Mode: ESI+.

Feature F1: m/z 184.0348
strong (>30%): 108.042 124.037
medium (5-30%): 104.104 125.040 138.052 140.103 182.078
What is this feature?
Tentative formulas, best first: C6H6N3O4+ 0.70. Top candidate: [M+H]+ of C6H5N3O4. tR 16 s.

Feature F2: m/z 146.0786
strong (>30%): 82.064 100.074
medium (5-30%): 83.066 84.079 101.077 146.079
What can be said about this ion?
Losses from the precursor: CH2O2 to 100.074. Small ions: 84.079 C5H10N+. tR 17 s.

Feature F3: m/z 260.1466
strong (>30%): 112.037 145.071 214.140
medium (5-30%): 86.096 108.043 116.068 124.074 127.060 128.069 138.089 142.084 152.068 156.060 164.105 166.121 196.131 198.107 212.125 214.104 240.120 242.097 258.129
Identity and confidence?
Tentative composition C12H22NO5+. This spectrum alone may not be enough to confirm it. tR 25 s.

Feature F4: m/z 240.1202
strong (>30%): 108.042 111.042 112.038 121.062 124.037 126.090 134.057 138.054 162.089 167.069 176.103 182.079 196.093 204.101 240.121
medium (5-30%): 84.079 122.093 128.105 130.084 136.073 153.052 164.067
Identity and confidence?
Peaks explained: 167.069 C9H11O3+, 124.037 C6H6NO2+. Tentative composition C12H18NO4+. tR 25 s.

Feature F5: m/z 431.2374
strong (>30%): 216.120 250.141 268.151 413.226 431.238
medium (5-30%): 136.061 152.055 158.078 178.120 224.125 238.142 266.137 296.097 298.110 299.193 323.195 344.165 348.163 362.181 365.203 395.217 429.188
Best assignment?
Possibly a dimer of the ion at 216.120. Tentative formulas, best first: C20H35N2O8+ 0.54. Top candidate: [M+H]+ of C20H34N2O8. Losses from the precursor: H2O to 413.226, 2 H2O to 395.217, C5H8O4 to 299.193. tR 27 s.

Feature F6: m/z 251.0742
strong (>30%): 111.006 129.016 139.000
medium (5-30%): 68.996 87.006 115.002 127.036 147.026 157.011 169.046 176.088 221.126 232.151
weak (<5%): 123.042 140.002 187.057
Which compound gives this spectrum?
Assigned ions: 169.046 C8H9O4+, 157.011 C6H5O5+, 129.016 C5H5O4+, 127.036 C6H7O3+, 111.006 C5H3O3+, 68.996 C3HO2+. C9H15O8+; most likely C9H14O8 as [M+H]+. No structure assigned. Class: Carboxylic acids and derivatives. tR 30 s.
Possible structures for C9H14O8 [M+H]+ (probability): CCC(O)OC(=O)CC(O)(CC(=O)O)C(=O)O, p=5%; COCCOC(=O)CC(O)(CC(=O)O)C(=O)O, p=4%; CC(C)(O)OC(=O)CC(O)(CC(=O)O)C(=O)O, p=3%; other, p=88%

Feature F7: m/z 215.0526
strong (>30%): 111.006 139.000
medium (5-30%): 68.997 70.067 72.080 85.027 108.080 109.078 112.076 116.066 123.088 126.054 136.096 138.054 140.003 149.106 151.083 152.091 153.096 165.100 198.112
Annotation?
Tentative formulas, best first: C9H11O6+ 0.23. Losses from the precursor: C6H10O4 to 68.997. tR 32 s.

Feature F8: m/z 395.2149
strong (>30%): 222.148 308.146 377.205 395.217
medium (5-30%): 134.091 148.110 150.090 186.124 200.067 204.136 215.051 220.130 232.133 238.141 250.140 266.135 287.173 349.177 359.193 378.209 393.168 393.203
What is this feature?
Tentative formulas, best first: C20H31N2O6+ 0.82. Top candidate: [M+H]+ of C20H30N2O6. Under C20H31N2O6+: main product ions: 377.205 C20H29N2O5+, 308.146 C16H22NO5+, 222.148 C13H20NO2+. Losses from the precursor: H2O to 377.205, 2 H2O to 359.193. tR 37 s.

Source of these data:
Source given for the study: food metagenome
Mass spectrometer: maXis
Method: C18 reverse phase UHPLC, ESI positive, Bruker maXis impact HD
Material: paprika_ground
Food category: food_source_plant
Setting: solid material, frozen
Extract: ethanol-water (19:1)
Project: GFOP - Food - Beverage - Data set 1
